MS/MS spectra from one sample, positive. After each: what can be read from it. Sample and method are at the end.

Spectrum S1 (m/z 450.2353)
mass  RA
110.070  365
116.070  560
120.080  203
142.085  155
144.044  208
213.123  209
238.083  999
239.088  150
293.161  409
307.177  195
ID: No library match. Ranked ion formulas (unconfirmed): C26H32N3O4+, score 0.23. Fragments with one fitting formula: 116.070 C5H10NO2+. Retention time: 324 s.

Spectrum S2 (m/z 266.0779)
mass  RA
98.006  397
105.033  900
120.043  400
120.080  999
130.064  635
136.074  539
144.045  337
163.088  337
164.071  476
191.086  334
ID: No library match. Ranked ion formulas (unconfirmed): C16H12NO3+, score 0.41. Retention time: 333 s.

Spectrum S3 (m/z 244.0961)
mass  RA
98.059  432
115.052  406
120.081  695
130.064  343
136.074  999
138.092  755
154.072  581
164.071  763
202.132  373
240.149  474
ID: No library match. No formula scored well. Retention time: 335 s.

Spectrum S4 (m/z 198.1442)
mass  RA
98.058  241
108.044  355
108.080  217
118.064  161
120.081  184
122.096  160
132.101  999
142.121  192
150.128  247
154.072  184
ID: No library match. No formula scored well. Retention time: 339 s.

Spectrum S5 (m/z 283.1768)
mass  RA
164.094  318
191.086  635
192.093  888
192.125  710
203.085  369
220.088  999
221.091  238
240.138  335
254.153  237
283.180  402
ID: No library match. Ranked ion formulas (unconfirmed): C18H23N2O+, score 0.69. Top candidate: [M+H]+ of C18H22N2O. Under C18H23N2O+: assigned ions: 254.153 C17H20NO+, 240.138 C16H18NO+, 191.086 C15H11+. Retention time: 342 s.

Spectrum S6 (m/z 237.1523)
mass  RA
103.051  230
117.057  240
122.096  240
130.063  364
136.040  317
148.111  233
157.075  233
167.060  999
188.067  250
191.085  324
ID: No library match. No formula scored well. Retention time: 344 s.

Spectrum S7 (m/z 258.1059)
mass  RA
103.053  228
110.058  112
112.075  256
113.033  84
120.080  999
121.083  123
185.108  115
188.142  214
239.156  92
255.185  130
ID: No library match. Ranked ion formulas (unconfirmed): C10H16N3O5+, score 0.13. Retention time: 361 s.

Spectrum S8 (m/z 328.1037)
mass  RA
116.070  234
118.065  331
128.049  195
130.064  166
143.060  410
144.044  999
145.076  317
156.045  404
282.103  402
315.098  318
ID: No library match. No formula scored well. Fragments with one fitting formula: 116.070 C5H10NO2+. Retention time: 361 s.

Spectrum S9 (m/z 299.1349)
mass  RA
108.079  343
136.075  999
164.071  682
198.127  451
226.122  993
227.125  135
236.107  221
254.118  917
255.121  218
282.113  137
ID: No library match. Ranked ion formulas (unconfirmed): C17H19N2O3+, score 0.14. Retention time: 362 s.

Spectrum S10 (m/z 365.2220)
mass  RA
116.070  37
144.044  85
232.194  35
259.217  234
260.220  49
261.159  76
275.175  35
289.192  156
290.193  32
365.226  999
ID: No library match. Ranked ion formulas (unconfirmed): C23H29N2O2+, score 0.19. Fragments with one fitting formula: 116.070 C5H10NO2+. Retention time: 369 s.

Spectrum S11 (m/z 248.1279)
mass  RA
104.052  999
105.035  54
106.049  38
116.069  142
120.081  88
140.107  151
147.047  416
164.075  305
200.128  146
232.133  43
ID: Best ion formula, uncertain: C14H18NO3+. Some main peaks are unassigned, so the spectrum may be mixed. Retention time: 377 s.

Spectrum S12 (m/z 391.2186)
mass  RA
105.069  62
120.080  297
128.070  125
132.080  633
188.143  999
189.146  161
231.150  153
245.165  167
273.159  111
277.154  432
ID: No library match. Ranked ion formulas (unconfirmed): C21H31N2O5+, score 0.13. Mass differences fit C6H10O4 to 245.165, C8H13NO5 to 188.143. Retention time: 393 s.

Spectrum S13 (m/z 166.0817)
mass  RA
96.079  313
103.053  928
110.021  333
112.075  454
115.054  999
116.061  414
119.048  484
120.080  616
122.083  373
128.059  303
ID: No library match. No formula scored well. Retention time: 404 s.

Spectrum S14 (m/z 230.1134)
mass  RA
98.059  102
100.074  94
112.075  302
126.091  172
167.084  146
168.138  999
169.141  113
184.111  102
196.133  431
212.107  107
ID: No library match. No formula scored well. Retention time: 405 s.

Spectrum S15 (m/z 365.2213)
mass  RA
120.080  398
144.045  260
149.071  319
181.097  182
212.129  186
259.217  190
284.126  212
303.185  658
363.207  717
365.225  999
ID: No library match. Ranked ion formulas (unconfirmed): C23H29N2O2+, score 0.31. Retention time: 407 s.

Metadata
Organism: Photorhabdus or Xenorhabdus
MS platform: impact
Preparation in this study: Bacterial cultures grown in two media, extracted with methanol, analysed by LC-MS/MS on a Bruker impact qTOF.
Material: bacterial culture extract
Method: Bruker impact qTOF LC-MS/MS
Extract: methanol
Project: PhotoXeno Thai screen
MassIVE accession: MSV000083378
